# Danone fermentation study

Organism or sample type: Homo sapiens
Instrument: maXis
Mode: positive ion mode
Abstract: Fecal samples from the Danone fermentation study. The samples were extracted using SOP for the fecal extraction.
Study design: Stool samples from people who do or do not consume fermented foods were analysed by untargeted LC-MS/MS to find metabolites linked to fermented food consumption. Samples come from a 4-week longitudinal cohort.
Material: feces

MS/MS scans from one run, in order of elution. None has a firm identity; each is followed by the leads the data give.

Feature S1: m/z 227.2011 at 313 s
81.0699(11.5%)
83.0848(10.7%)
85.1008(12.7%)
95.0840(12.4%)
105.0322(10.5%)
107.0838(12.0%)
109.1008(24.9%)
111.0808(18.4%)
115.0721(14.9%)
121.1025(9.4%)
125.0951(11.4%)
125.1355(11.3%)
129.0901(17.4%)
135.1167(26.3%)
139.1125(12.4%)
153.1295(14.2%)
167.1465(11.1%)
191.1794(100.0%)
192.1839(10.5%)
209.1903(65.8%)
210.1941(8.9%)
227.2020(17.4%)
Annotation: Precursor loses H2O to 209.1903, 2 H2O to 191.1794. Small ions: 129.0901 C7H13O2+, 109.1008 C8H13+, 85.1008 C6H13+, 83.0848 C6H11+, 81.0699 C6H9+. No confident formula. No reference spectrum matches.

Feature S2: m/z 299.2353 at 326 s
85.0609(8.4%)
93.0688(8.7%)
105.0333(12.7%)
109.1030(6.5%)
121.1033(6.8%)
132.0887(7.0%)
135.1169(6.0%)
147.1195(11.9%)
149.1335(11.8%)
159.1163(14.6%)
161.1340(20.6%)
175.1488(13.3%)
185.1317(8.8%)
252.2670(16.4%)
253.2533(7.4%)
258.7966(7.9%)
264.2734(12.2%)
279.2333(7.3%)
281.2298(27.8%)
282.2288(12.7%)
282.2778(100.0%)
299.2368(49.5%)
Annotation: Small ions: 159.1163 C12H15+, 135.1169 C10H15+. No confident formula. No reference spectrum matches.

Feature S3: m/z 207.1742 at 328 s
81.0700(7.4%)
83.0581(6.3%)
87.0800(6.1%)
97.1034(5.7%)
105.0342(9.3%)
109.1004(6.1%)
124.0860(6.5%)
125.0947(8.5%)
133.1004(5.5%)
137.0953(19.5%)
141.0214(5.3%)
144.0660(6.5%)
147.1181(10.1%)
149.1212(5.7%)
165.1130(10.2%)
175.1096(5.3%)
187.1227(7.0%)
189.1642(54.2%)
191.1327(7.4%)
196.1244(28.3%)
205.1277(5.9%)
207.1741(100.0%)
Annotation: Tentative composition C14H23O+.

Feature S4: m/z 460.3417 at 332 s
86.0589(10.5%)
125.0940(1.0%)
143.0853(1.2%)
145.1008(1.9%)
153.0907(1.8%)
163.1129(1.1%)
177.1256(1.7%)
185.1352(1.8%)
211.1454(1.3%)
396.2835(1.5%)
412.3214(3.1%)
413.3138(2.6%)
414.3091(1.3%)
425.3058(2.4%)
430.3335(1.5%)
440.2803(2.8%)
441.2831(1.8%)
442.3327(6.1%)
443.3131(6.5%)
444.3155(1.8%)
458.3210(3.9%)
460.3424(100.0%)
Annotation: Tentative composition C28H46NO4+.

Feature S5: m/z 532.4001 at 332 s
141.0896(7.1%) "C8H13O2+"
374.3049(100.0%) "C24H40NO2+ (loss of C8H14O3)"
375.3086(20.2%)
426.3425(4.6%)
430.3318(4.1%)
444.3494(8.1%)
494.3758(5.3%)
496.3823(4.8%)
514.3904(30.5%)
515.3875(11.9%)
529.3611(5.5%)
530.2889(4.0%)
530.3723(8.7%)
532.4006(96.1%) "C32H54NO5+ precursor"
Annotation: Tentative composition C32H54NO5+.

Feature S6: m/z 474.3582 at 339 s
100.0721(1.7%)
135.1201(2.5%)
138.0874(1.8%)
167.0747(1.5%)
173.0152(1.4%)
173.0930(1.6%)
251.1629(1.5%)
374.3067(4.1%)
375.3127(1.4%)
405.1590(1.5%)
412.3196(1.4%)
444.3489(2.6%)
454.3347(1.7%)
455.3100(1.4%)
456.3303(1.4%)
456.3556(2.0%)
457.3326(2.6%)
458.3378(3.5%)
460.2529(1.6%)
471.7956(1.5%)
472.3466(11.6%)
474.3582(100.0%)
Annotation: Tentative composition C29H48NO4+.

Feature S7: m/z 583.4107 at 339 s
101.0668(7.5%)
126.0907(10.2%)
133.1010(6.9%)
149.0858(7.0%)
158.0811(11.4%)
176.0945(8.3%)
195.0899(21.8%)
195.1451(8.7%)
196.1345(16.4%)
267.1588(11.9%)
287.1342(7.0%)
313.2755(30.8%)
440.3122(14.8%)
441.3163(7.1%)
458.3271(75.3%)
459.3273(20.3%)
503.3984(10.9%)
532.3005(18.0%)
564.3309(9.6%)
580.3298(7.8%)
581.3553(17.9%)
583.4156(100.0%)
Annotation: Small ions: 158.0811 C7H12NO3+, 133.1010 C10H13+, 126.0907 C7H12NO+. No confident formula. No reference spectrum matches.

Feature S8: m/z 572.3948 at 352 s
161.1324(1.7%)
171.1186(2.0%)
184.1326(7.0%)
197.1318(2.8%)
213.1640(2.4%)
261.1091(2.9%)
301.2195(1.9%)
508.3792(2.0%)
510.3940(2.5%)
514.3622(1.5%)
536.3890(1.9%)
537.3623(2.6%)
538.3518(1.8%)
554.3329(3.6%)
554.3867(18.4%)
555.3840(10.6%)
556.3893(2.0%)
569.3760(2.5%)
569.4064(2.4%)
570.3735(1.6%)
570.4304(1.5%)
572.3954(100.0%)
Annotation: Tentative composition C34H54NO6+.

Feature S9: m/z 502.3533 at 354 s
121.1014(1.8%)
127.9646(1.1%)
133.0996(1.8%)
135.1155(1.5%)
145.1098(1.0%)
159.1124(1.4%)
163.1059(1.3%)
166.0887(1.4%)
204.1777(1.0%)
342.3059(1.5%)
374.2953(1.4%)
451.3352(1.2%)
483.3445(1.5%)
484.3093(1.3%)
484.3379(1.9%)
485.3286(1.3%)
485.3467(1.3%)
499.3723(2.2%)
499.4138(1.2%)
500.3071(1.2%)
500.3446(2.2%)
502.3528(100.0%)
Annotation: Tentative composition C30H48NO5+.

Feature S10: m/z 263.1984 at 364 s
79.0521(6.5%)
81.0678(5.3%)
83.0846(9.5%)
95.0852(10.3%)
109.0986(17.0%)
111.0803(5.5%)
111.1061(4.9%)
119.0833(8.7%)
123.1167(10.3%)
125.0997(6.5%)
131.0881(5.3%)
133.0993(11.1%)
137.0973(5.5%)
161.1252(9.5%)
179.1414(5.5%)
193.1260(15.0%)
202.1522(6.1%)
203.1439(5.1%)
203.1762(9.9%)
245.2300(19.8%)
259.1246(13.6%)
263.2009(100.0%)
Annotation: Precursor loses C2H4O2 to 203.1762. Small ions: 123.1167 C9H15+, 111.0803 C7H11O+, 95.0852 C7H11+, 83.0846 C6H11+. No confident formula. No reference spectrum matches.

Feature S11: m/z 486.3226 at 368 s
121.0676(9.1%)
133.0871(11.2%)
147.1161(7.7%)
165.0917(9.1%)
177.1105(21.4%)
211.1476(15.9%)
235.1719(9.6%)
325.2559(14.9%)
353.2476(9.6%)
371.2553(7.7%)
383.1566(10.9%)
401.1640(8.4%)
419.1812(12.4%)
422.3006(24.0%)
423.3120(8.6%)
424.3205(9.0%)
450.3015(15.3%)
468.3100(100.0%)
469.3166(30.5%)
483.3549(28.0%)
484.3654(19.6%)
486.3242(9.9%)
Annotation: Precursor loses H2O to 468.3100. Small ions: 147.1161 C11H15+. No confident formula. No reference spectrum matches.

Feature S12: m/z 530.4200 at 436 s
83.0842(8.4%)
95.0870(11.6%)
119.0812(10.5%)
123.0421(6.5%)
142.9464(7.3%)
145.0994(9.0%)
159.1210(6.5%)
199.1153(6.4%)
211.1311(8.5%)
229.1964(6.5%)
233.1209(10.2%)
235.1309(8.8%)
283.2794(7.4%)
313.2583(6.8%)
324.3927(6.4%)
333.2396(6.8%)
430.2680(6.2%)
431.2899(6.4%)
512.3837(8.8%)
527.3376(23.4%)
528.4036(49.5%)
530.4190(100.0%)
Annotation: Tentative composition C33H56NO4+.

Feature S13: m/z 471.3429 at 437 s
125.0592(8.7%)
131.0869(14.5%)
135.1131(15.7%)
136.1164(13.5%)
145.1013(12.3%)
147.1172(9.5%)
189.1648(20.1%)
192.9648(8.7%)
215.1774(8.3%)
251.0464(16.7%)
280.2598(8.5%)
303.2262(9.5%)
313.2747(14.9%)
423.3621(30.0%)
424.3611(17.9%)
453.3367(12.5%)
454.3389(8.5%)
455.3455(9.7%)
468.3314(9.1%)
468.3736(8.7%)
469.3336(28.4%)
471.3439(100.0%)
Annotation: Small ions: 125.0592 C7H9O2+. No confident formula. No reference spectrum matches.

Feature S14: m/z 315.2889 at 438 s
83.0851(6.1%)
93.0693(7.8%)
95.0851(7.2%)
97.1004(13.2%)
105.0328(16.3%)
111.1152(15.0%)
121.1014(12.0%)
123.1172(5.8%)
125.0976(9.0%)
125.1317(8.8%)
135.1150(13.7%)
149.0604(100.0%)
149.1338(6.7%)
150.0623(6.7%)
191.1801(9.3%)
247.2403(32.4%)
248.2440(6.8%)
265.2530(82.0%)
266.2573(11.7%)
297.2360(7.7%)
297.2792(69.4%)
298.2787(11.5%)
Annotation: Tentative composition C19H39O3+. Another ion of the same compound would help confirm this.

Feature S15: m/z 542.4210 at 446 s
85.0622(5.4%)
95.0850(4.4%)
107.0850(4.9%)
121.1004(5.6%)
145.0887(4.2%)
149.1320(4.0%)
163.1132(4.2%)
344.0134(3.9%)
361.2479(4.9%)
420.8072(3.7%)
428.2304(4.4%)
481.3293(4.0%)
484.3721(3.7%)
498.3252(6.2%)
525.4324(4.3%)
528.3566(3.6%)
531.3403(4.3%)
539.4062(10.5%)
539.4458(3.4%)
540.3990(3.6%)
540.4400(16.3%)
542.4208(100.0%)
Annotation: Small ions: 149.1320 C11H17+, 121.1004 C9H13+, 107.0850 C8H11+, 95.0850 C7H11+. No confident formula. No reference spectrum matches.
